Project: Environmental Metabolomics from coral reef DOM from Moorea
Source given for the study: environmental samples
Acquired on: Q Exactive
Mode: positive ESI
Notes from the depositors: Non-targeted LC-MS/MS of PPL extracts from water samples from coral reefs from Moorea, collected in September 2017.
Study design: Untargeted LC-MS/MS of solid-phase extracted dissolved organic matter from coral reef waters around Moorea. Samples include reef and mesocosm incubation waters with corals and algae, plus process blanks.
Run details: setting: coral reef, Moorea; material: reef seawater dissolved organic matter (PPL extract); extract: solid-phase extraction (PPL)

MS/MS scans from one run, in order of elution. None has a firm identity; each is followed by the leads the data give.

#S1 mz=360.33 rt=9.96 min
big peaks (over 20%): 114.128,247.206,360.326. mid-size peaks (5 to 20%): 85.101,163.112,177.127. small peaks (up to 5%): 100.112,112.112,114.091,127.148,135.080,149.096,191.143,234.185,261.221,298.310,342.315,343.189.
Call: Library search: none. No confident formula. Small ions: 149.096 C10H13O+, 135.080 C9H11O+, 114.128 C7H16N+, 114.091 C6H12NO+, 100.112 C6H14N+, 85.101 C6H13+.

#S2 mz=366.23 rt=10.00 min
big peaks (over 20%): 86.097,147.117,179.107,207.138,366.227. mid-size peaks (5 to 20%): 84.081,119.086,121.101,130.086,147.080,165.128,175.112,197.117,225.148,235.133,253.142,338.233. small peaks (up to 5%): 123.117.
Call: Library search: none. No confident formula. Small ions: 165.128 C11H17O+, 147.117 C11H15+, 130.086 C6H12NO2+, 121.101 C9H13+, 119.086 C9H11+, 86.097 C5H12N+, 84.081 C5H10N+. Often a marker: 86.097 (leucine or isoleucine immonium); isomers are possible.

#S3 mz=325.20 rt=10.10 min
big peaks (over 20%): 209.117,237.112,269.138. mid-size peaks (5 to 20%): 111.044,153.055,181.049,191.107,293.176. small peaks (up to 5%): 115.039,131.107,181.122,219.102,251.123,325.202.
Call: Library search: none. No confident formula. Small ions: 153.055 C8H9O3+, 111.044 C6H7O2+.

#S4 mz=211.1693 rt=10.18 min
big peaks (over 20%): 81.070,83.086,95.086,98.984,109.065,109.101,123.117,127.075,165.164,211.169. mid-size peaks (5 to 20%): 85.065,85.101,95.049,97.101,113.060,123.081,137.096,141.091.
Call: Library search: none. No confident formula. Small ions: 165.164 C12H21+, 141.091 C8H13O2+, 137.096 C9H13O+, 127.075 C7H11O2+, 123.117 C9H15+, 123.081 C8H11O+, 113.060 C6H9O2+, 109.101 C8H13+, 109.065 C7H9O+, 97.101 C7H13+, 95.086 C7H11+, 95.049 C6H7O+, 85.101 C6H13+, 85.065 C5H9O+, 83.086 C6H11+, 81.070 C6H9+.

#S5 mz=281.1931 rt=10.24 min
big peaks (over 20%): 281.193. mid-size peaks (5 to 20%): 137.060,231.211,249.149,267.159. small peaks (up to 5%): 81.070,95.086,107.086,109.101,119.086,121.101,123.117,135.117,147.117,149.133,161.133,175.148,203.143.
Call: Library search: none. No confident formula. Small ions: 161.133 C12H17+, 149.133 C11H17+, 147.117 C11H15+, 135.117 C10H15+, 123.117 C9H15+, 121.101 C9H13+, 119.086 C9H11+, 109.101 C8H13+, 107.086 C8H11+, 95.086 C7H11+, 81.070 C6H9+.

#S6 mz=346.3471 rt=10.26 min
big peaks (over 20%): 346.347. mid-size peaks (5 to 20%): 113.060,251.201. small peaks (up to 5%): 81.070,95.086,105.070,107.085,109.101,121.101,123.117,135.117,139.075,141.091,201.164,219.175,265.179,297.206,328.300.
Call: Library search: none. No confident formula. Small ions: 141.091 C8H13O2+, 135.117 C10H15+, 123.117 C9H15+, 121.101 C9H13+, 113.060 C6H9O2+, 109.101 C8H13+, 107.085 C8H11+, 105.070 C8H9+, 95.086 C7H11+, 81.070 C6H9+.

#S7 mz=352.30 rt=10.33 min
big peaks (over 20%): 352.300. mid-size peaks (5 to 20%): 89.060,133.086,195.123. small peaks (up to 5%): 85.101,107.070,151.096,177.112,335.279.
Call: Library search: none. No confident formula. Small ions: 151.096 C6H15O4+, 133.086 C6H13O3+, 107.070 C4H11O3+, 89.060 C4H9O2+, 85.101 C6H13+. Often a marker: 133.086 (polyethylene glycol unit), 89.060 (polyethylene glycol unit); isomers are possible.

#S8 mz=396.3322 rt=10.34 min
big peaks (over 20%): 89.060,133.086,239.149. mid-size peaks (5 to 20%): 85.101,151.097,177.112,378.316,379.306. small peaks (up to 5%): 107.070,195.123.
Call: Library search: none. No confident formula. Small ions: 151.097 C6H15O4+, 133.086 C6H13O3+, 89.060 C4H9O2+, 85.101 C6H13+. Often a marker: 133.086 (polyethylene glycol unit), 89.060 (polyethylene glycol unit); isomers are possible.
